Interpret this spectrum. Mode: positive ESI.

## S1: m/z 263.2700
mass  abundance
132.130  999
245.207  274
Tentative composition C14H35N2O2+. This scan alone may not settle the call. Much of the strong signal is not assigned to this ion. Eluted at 11.2 min.

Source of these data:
Sample origin: Homo sapiens
Mass spectrometer: LTQ Velos ETD
Preparation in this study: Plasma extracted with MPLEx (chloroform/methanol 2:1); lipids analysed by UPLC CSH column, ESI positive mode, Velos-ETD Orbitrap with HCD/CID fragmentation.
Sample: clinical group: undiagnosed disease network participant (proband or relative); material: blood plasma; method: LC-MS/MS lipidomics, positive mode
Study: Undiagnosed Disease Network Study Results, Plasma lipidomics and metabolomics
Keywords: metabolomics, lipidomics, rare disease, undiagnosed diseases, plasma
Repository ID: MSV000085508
